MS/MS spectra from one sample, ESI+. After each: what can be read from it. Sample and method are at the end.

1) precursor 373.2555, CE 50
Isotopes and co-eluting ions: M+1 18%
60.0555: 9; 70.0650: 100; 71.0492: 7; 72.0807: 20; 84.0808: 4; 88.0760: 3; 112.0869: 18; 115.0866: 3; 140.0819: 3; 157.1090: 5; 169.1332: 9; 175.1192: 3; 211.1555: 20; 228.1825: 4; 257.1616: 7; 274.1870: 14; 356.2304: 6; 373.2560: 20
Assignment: Tentatively Arg-Val-Val, CC(C)C(NC(=O)C(NC(=O)C(N)CCCN=C(N)N)C(C)C)C(=O)O or a related isomer (C16H32N6O4, [M+H]+). Confidence 0.50. RT = 9.6 min.
Ranked candidates for C16H32N6O4 [M+H]+: Arg-Val-Val, CC(C)C(NC(=O)C(NC(=O)C(N)CCCN=C(N)N)C(C)C)C(=O)O: 50%; other: 50%
Peaks: 373.2560 precursor; 274.1870 C11H24N5O3+ (C5H9NO lost); 228.1825 C10H22N5O+ (C6H11NO3 lost); 211.1555 C10H19N4O+ (C6H14N2O3 lost); 169.1332 C9H17N2O+; 157.1090 C6H13N4O+; 112.0869 C5H10N3+; 84.0808 C5H10N+; 72.0807 C4H10N+; 71.0492 C4H7O+; 70.0650 C4H8N+

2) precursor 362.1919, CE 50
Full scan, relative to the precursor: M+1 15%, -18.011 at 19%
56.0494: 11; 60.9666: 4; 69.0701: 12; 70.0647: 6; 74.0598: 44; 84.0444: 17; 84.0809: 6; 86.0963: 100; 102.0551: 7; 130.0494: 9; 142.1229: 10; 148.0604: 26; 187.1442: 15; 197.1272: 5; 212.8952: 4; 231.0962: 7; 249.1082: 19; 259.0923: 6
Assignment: Tentatively Ile-Thr-Glu, CCC(C)C(N)C(=O)NC(C(=O)NC(CCC(=O)O)C(=O)O)C(C)O or a related isomer (C15H27N3O7, [M+H]+). Confidence 0.52. RT = 9.6 min.
Ranked candidates for C15H27N3O7 [M+H]+: Ile-Thr-Glu, CCC(C)C(N)C(=O)NC(C(=O)NC(CCC(=O)O)C(=O)O)C(C)O: 36%; Leu-Thr-Glu, CC(C)CC(N)C(=O)NC(C(=O)NC(CCC(=O)O)C(=O)O)C(C)O: 4%; other: 60%
Peaks: 259.0923 C10H15N2O6+ (C5H13NO lost); 249.1082 C9H17N2O6+ (C6H11NO lost); 187.1442 C9H19N2O2+ (C6H9NO5 lost); 148.0604 C5H10NO4+; 142.1229 C8H16NO+; 130.0494 C5H8NO3+; 102.0551 C4H8NO2+; 86.0963 C5H12N+; 84.0809 C5H10N+; 84.0444 C4H6NO+; 74.0598 C3H8NO+; 70.0647 C4H8N+; 69.0701 C5H9+; 56.0494 C3H6N+

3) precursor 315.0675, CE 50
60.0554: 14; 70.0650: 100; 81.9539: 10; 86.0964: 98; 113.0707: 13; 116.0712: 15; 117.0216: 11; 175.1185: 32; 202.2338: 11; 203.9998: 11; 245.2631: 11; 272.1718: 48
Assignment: Small ions: 113.0707 C5H9N2O+, 86.0964 C5H12N+, 70.0650 C4H8N+. Possible markers: 86.0964 (leucine or isoleucine immonium), 70.0650 (proline immonium). The spectrum may be mixed. RT = 9.6 min

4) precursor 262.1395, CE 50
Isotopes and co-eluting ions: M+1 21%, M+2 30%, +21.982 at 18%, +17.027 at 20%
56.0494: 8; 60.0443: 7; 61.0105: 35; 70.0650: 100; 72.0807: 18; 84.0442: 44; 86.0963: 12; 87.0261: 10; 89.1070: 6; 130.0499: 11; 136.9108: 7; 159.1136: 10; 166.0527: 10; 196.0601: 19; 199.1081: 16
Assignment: Best ion formula, uncertain: C10H20N3O5+. Confidence 0.68. RT = 9.6 min.
Ranked candidates for C10H19N3O5 [M+H]+: N5-((S)-4-Amino-1-carboxybutyl)-glutamine, NCCCC(NC(=O)CCC(N)C(=O)O)C(=O)O: 11%; other: 89%
Peaks: 199.1081 C9H15N2O3+ (CH5NO2 lost); 159.1136 C7H15N2O2+ (C3H5NO3 lost); 130.0499 C5H8NO3+ (C5H12N2O2 lost); 89.1070 C4H13N2+ (C6H7NO5 lost); 86.0963 C5H12N+ (C5H8N2O5 lost); 84.0442 C4H6NO+ (C6H14N2O4 lost); 72.0807 C4H10N+ (C6H10N2O5 lost); 70.0650 C4H8N+ (C6H12N2O5 lost); 60.0443 C2H6NO+; 56.0494 C3H6N+

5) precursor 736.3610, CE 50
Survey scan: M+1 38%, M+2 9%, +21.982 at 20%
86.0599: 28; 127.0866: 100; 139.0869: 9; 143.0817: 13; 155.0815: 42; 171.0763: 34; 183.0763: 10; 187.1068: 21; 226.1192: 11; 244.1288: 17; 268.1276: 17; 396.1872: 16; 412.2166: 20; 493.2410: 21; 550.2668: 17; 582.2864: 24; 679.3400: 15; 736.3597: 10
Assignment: C32H50N9O11+; most likely C32H49N9O11 as [M+H]+. No structure assigned. Confidence 0.79. RT = 9.7 min.
Ranked candidates for C32H49N9O11 [M+H]+: CC(NC(=O)C1CCCN1C(=O)CNC(=O)C(C)NC(=O)C1CCCN1C(=O)CNC(=O)C1CC(O)CN1C(=O)C1CCCN1C(=O)CN)C(=O)O (in silico): 16%; other: 84%
Peaks: 736.3597 precursor; 679.3400 C30H47N8O10+ (C2H3NO lost); 582.2864 C25H40N7O9+ (C7H10N2O2 lost); 493.2410 C22H33N6O7+; 412.2166 C17H34NO10+; 396.1872 C17H26N5O6+; 268.1276 C10H16N6O3+•; 244.1288 C10H18N3O4+; 226.1192 C10H16N3O3+; 187.1068 C8H15N2O3+; 183.0763 C8H11N2O3+; 171.0763 C7H11N2O3+; 155.0815 C7H11N2O2+; 143.0817 C6H11N2O2+; 139.0869 C7H11N2O+; 127.0866 C6H11N2O+; 86.0599 C4H8NO+

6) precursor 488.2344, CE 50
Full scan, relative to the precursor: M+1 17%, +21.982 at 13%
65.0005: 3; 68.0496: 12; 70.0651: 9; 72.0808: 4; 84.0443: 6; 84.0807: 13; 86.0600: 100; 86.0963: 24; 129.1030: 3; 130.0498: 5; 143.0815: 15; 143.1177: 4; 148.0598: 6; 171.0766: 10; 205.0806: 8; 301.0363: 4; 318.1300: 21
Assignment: Tentatively CC(C)CC(NC(=O)CN)C(=O)N1CC(O)CC1C(=O)NCC(=O)NC(CCC(=O)O)C(=O)O or a related isomer (C20H33N5O9, [M+H]+). Confidence 0.51. RT = 9.7 min.
Ranked candidates for C20H33N5O9 [M+H]+: CC(C)CC(NC(=O)CN)C(=O)N1CC(O)CC1C(=O)NCC(=O)NC(CCC(=O)O)C(=O)O: 24%; other: 76%
Peaks: 318.1300 C12H20N3O7+ (C8H14N2O2 lost); 171.0766 C7H11N2O3+; 148.0598 C5H10NO4+; 143.1177 C7H15N2O+; 143.0815 C6H11N2O2+; 130.0498 C5H8NO3+; 86.0963 C5H12N+; 86.0600 C4H8NO+; 84.0807 C5H10N+; 84.0443 C4H6NO+; 72.0808 C4H10N+; 70.0651 C4H8N+; 68.0496 C4H6N+

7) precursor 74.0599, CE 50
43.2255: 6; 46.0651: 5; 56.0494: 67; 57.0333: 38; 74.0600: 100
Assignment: C3H8NO+; most likely C3H7NO as [M+H]+. No structure assigned. Confidence 0.89. RT = 9.7 min.
Ranked candidates for C3H7NO [M+H]+: Aminoacetone, CC(=O)CN: 39%; Propanamide, CCC(N)=O: 9%; 2-aminoprop-2-en-1-ol, C=C(N)CO: 3%; other: 49%
Peaks: 74.0600 precursor; 57.0333 C3H5O+ (NH3 lost); 56.0494 C3H6N+ (H2O lost); 46.0651 C2H8N+ (CO lost)

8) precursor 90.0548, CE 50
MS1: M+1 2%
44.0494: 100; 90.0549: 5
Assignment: C3H8NO2+; most likely C3H7NO2 as [M+H]+. No structure assigned. A better scan would help confirm this. Confidence 0.92. RT = 9.7 min.
Ranked candidates for C3H7NO2 [M+H]+: Alanine, CC(N)C(=O)O: 46%; Sarcosine, CNCC(=O)O: 12%; other: 42%
Peaks: 90.0549 precursor; 44.0494 C2H6N+ (CH2O2 lost)

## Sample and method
Sample origin: Escherichia coli
Instrument: Thermo Orbitrap Exploris 240
Sample: material: culture supernatant; time: 4 h; treatment: untreated growth control; strain: clinical isolate
Dataset: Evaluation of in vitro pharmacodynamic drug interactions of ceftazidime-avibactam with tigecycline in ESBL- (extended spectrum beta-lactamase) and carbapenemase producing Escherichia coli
